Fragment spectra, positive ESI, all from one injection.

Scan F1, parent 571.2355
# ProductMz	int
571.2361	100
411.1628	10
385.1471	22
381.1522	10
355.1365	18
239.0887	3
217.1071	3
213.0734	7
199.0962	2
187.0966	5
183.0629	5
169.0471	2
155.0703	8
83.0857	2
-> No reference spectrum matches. Formula: undetermined. Fragments with one fitting formula: 155.0703 C8H11O3+, 83.0857 C6H11+. Retention 8.6 min.

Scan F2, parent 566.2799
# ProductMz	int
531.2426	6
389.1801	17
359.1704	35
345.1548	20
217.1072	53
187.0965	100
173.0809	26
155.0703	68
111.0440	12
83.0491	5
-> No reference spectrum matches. Formula: undetermined. Fragments with one fitting formula: 155.0703 C8H11O3+, 111.0440 C6H7O2+. Retention 8.6 min.

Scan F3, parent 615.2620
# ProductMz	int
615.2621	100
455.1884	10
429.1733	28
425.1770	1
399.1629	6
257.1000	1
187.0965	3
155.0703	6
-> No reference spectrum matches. Formula: undetermined. Fragments with one fitting formula: 155.0703 C8H11O3+. Retention 8.6 min.

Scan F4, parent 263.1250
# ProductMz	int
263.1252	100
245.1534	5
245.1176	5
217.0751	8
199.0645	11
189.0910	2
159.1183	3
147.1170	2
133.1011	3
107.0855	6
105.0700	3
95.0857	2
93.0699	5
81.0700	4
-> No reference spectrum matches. Formula: undetermined. Fragments with one fitting formula: 147.1170 C11H15+, 133.1011 C10H13+, 107.0855 C8H11+, 105.0700 C8H9+, 95.0857 C7H11+, 93.0699 C7H9+, 81.0700 C6H9+. Retention 8.7 min.

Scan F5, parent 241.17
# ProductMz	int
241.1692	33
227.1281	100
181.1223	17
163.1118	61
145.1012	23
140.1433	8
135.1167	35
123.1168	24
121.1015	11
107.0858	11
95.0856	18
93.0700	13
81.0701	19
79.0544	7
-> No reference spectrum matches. Formula: undetermined. Fragments with one fitting formula: 145.1012 C11H13+, 135.1167 C10H15+, 123.1168 C9H15+, 121.1015 C9H13+, 107.0858 C8H11+, 95.0856 C7H11+, 93.0700 C7H9+, 81.0701 C6H9+, 79.0544 C6H7+. Retention 8.7 min.

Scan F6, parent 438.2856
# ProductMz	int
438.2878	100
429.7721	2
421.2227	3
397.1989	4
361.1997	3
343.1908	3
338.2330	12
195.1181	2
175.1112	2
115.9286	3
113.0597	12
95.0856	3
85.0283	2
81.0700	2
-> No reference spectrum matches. Formula: undetermined. Fragments with one fitting formula: 113.0597 C6H9O2+, 95.0856 C7H11+, 85.0283 C4H5O2+, 81.0700 C6H9+. Retention 8.7 min.

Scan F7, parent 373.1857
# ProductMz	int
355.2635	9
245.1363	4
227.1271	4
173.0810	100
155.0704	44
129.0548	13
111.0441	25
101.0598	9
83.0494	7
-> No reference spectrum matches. Formula: undetermined. Fragments with one fitting formula: 173.0810 C8H13O4+, 155.0704 C8H11O3+, 129.0548 C6H9O3+, 111.0441 C6H7O2+, 101.0598 C5H9O2+, 83.0494 C5H7O+. Retention 8.8 min.

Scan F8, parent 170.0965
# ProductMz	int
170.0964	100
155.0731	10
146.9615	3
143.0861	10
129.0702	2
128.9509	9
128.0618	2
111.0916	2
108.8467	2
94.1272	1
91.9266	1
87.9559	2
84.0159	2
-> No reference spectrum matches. Formula: undetermined. Fragments with one fitting formula: 143.0861 C11H11+, 129.0702 C10H9+. Retention 8.9 min.

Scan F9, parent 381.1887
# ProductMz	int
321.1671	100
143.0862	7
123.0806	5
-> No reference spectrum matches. Formula: undetermined. Fragments with one fitting formula: 143.0862 C11H11+. Retention 8.9 min.

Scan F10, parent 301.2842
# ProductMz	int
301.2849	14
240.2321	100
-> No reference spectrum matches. Formula: undetermined. Retention 8.9 min.

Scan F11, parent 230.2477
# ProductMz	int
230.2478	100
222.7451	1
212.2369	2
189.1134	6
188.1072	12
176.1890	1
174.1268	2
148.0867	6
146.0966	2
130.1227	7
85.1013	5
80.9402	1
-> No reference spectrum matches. Formula: undetermined. Fragments with one fitting formula: 130.1227 C7H16NO+, 85.1013 C6H13+. Retention 9.0 min.

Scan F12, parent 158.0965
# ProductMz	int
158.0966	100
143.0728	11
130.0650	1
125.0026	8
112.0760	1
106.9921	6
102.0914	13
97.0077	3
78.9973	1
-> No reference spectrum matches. Formula: undetermined. Retention 9.1 min.

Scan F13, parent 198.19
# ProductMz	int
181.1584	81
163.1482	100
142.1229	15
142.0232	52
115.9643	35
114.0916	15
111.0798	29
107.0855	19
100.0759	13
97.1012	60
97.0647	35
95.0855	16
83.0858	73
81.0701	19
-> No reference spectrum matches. Formula: undetermined. Retention 9.2 min.

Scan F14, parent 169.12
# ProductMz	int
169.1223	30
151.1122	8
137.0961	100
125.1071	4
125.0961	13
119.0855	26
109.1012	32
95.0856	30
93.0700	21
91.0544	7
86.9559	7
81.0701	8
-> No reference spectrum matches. Formula: undetermined. Fragments with one fitting formula: 125.0961 C8H13O+, 95.0856 C7H11+, 93.0700 C7H9+. Retention 9.2 min.

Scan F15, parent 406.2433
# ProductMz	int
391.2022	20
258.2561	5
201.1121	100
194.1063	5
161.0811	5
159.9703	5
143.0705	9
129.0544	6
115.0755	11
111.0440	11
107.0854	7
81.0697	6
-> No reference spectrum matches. Formula: undetermined. Fragments with one fitting formula: 161.0811 C7H13O4+, 143.0705 C7H11O3+, 129.0544 C6H9O3+, 115.0755 C6H11O2+, 111.0440 C6H7O2+, 107.0854 C8H11+, 81.0697 C6H9+. Retention 9.2 min.

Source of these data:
Source given for the study: environmental samples
MS platform: Q Exactive
Material: coral reef seawater dissolved organic matter
Setting: coral reef
Extract: PPL solid phase extraction
Study: Coral Reef DOM - HRAMP
Keywords: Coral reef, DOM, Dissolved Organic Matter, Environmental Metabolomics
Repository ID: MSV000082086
